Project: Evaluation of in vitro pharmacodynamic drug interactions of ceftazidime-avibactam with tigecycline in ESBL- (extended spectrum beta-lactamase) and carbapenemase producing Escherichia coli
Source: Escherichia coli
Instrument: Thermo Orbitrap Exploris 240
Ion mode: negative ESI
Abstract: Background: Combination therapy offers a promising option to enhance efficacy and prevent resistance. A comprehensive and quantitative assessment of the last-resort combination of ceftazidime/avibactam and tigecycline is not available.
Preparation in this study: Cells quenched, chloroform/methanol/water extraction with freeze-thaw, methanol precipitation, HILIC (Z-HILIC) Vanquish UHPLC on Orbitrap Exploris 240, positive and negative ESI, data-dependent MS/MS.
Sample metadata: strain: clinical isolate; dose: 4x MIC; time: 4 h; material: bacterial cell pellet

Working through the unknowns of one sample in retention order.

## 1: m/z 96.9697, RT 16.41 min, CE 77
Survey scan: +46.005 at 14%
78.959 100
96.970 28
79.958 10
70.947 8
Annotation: Best ion formula, uncertain: CH2ClO3-. A better scan would help confirm this. Estimated probability 0.88.
Possible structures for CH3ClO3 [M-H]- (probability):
chloromethanetriol, OC(O)(O)Cl 21%
something else 79%
Peaks:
m/z 78.959 CClO2- loss of H2O
m/z 96.970 CH2ClO3- (precursor)

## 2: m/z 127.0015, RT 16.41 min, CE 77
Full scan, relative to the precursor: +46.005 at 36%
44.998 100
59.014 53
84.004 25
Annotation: Likely salt cluster ion: C3H4O4Na-. A better scan would help confirm this. Estimated probability 0.94.

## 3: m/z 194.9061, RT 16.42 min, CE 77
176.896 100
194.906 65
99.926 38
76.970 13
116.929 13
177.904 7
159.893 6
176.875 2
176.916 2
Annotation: Reads as inorganic or metal-containing ion. Estimated probability 0.80.

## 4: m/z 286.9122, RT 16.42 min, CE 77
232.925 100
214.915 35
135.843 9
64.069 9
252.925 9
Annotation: Reads as inorganic or metal-containing ion. Estimated probability 0.65.

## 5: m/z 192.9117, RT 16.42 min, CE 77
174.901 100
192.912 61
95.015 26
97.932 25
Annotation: Reads as inorganic or metal-containing ion. A better scan would help confirm this. Estimated probability 0.78.

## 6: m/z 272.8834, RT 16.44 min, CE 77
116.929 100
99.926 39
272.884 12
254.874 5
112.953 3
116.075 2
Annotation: Reads as inorganic or metal-containing ion. A better scan would help confirm this. Estimated probability 0.78.

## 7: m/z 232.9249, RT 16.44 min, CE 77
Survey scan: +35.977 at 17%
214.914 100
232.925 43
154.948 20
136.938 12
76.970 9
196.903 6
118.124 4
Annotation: Reads as inorganic or metal-containing ion. Estimated probability 0.80.

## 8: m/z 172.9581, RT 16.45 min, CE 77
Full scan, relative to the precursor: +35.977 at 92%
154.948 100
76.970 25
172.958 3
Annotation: Reads as inorganic or metal-containing ion. Estimated probability 0.65.

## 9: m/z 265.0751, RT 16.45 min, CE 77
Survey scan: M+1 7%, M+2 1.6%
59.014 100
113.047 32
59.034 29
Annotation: Best ion formula, uncertain: C10H17O6S-. A better scan would help confirm this. Estimated probability 0.87.
Peaks:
m/z 59.014 C2H3O2-

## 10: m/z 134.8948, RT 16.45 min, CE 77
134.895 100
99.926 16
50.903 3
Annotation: Reads as inorganic or metal-containing ion. A better scan would help confirm this. Estimated probability 0.78.

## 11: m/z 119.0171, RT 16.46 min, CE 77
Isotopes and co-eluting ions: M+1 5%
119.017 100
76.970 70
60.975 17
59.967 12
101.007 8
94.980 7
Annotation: Best ion formula, uncertain: C4H7O2S-. Likely class: Sulfonyls. Estimated probability 0.51.
Peaks:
m/z 60.975 CHOS- loss of C3H6O
m/z 76.970 CHO2S- loss of C3H6
m/z 101.007 C4H5OS- loss of H2O
m/z 119.017 C4H7O2S- (precursor)

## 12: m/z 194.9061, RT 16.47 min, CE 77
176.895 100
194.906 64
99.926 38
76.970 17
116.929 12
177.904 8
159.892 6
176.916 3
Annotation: Reads as inorganic or metal-containing ion. Estimated probability 0.80.

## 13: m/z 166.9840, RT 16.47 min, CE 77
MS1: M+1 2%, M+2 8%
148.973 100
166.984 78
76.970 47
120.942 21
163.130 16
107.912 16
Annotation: Reads as inorganic or metal-containing ion. Estimated probability 0.65.

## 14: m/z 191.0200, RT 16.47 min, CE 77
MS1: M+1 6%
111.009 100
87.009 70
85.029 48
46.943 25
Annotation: Likely Citric acid, O=C(O)CC(O)(CC(=O)O)C(=O)O or a close isomer (C6H8O7, [M-H]-). Likely class: Carboxylic acids and derivatives. Estimated probability 0.72.
Possible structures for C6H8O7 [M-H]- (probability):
Citric acid, O=C(O)CC(O)(CC(=O)O)C(=O)O 45%
something else 55%
Peaks:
m/z 85.029 C4H5O2-
m/z 87.009 C3H3O3-
m/z 111.009 C5H3O3- loss of CH4O4

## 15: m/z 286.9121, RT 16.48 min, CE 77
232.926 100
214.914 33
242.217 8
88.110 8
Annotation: Reads as inorganic or metal-containing ion. Estimated probability 0.65.

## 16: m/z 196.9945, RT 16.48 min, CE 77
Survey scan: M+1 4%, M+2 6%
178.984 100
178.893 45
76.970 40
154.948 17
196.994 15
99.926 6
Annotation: Reads as inorganic or metal-containing ion. Estimated probability 0.80.

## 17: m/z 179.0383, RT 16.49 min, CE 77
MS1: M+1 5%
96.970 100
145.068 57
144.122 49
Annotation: Best ion formula, uncertain: C6H11O4S-. A better scan would help confirm this. Some main peaks are unassigned, so the spectrum may be mixed.

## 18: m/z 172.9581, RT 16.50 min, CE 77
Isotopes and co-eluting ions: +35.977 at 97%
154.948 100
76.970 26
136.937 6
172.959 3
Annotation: Best ion formula, uncertain: C2H5O5S2-. This ion alone may not settle the call. Estimated probability 0.88.
Peaks:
m/z 76.970 CHO2S- loss of CH4O3S
m/z 136.937 C2HO3S2- loss of 2 H2O
m/z 154.948 C2H3O4S2- loss of H2O
m/z 172.959 C2H5O5S2- (precursor)

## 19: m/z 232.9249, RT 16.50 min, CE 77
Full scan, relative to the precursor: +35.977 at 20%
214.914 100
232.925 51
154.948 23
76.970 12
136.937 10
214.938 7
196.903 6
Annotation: Reads as inorganic or metal-containing ion. Estimated probability 0.80.

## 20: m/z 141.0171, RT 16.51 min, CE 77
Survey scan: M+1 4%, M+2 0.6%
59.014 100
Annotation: Best ion formula, uncertain: C4H6NaO4-. This ion alone may not settle the call. Estimated probability 0.86.
Peaks:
m/z 59.014 C2H3O2- loss of C2H3NaO2

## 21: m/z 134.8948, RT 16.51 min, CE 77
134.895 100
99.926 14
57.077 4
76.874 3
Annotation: Reads as inorganic or metal-containing ion. A better scan would help confirm this. Estimated probability 0.78.

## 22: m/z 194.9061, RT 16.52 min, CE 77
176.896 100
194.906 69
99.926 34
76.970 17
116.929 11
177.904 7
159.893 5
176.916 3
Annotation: Reads as inorganic or metal-containing ion. Estimated probability 0.80.
